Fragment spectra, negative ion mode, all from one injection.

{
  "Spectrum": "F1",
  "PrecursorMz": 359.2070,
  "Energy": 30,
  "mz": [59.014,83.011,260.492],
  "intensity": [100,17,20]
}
The ion is C18H31O7-. Estimated probability 0.92. The spectrum may be mixed. Eluted at 30.0 min.
Peaks:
m/z 59.014 C2H3O2-

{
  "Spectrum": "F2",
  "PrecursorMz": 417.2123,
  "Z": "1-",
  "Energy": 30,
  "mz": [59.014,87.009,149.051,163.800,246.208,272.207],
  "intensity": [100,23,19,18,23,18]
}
The ion is C20H33O9-. A better scan would help confirm this. Estimated probability 0.95. Eluted at 29.9 min.
Peaks:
m/z 87.009 C3H3O3-
m/z 59.014 C2H3O2-

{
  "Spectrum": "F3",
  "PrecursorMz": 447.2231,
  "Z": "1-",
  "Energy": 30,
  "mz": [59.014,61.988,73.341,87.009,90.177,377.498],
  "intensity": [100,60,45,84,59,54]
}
The ion is C21H35O10-. A better scan would help confirm this. Some main peaks are unassigned, so the spectrum may be mixed. The spectrum may be mixed. Eluted at 29.9 min.

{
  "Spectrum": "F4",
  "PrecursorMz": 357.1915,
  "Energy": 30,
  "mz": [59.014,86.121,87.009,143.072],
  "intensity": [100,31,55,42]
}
Tentative composition C18H29O7-. Estimated probability 0.53. The spectrum may be mixed. Eluted at 30.0 min.
Peaks:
m/z 143.072 C7H11O3-
m/z 87.009 C3H3O3-
m/z 59.014 C2H3O2-

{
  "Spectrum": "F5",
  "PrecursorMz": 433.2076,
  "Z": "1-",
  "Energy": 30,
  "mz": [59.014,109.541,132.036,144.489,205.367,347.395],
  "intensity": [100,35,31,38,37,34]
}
Tentative composition C20H33O10-. A better scan would help confirm this. Some main peaks are unassigned, so the spectrum may be mixed. Eluted at 29.9 min.

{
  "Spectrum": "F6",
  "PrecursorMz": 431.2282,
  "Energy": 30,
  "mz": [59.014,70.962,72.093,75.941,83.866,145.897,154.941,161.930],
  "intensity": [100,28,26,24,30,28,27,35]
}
The ion is C21H35O9-. A better scan would help confirm this. Some main peaks are unassigned, so the spectrum may be mixed. The spectrum may be mixed. Eluted at 29.9 min.

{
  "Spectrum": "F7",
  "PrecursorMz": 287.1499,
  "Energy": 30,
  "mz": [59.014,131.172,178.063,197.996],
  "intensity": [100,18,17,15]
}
Tentative composition C14H23O6-. Estimated probability 0.87. The spectrum may be mixed. Eluted at 30.0 min.
Peaks:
m/z 59.014 C2H3O2-

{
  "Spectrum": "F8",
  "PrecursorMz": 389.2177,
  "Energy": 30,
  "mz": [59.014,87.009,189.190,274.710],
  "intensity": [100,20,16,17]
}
Tentative composition C19H33O8-. Estimated probability 0.64. The spectrum may be mixed. Eluted at 30.0 min.
Peaks:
m/z 87.009 C3H3O3-
m/z 59.014 C2H3O2-

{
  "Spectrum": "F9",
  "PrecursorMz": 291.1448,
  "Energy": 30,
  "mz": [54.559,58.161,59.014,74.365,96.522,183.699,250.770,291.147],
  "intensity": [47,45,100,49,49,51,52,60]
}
The ion is C13H23O7-. This ion alone may not settle the call. Some main peaks are unassigned, so the spectrum may be mixed. Eluted at 30.0 min.

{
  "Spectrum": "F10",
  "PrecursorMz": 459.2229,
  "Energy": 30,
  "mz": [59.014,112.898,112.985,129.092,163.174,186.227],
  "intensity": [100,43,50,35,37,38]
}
Tentative composition C22H35O10-. This ion alone may not settle the call. The spectrum may be mixed. Eluted at 30.0 min.

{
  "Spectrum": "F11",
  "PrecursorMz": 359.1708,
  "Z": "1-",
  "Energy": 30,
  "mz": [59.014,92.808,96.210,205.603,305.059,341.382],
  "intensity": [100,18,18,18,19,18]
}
Tentative composition C17H27O8-. Estimated probability 0.72. Eluted at 30.0 min.
Peaks:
m/z 59.014 C2H3O2-

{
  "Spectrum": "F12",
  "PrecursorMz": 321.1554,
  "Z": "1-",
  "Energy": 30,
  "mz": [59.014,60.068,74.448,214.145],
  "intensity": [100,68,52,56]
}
Tentative composition C14H25O8-. A better scan would help confirm this. Some main peaks are unassigned, so the spectrum may be mixed. Eluted at 30.0 min.

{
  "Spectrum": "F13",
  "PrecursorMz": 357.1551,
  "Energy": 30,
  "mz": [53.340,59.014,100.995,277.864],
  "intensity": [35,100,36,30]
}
Tentative composition C17H25O8-. Some main peaks are unassigned, so the spectrum may be mixed. The spectrum may be mixed. Eluted at 30.0 min.

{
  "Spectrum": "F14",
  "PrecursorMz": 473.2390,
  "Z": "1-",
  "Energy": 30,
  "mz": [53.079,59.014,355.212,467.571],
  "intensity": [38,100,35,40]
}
Tentative composition C23H37O10-. This ion alone may not settle the call. Estimated probability 0.78. The spectrum may be mixed. Eluted at 30.0 min.
Peaks:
m/z 355.212 C19H31O6- loss of C4H6O4
m/z 59.014 C2H3O2-

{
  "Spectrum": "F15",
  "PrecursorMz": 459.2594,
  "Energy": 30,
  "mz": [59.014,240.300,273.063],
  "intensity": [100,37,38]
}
Tentative composition C23H39O9-. Estimated probability 0.54. The spectrum may be mixed. Eluted at 30.0 min.
Peaks:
m/z 59.014 C2H3O2-

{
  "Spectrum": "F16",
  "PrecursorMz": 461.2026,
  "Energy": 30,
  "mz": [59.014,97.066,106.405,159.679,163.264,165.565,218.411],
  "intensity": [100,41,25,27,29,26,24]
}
The ion is C21H33O11-. A better scan would help confirm this. Estimated probability 0.97. The spectrum may be mixed. Eluted at 30.0 min.
Peaks:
m/z 97.066 C6H9O-
m/z 59.014 C2H3O2-

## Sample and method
Species: Caenorhabditis elegans
MS platform: Thermo Orbitrap ID-X Tribrid
Preparation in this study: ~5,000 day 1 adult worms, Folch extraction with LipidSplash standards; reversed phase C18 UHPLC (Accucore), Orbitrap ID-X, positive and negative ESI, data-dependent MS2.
This injection: time: day 1 adult; method: negative mode lipidomics, C18; medium: NGM plates with OP50, 51 mM NaCl; material: whole worms (day 1 adults); genotype: wild type
Dataset: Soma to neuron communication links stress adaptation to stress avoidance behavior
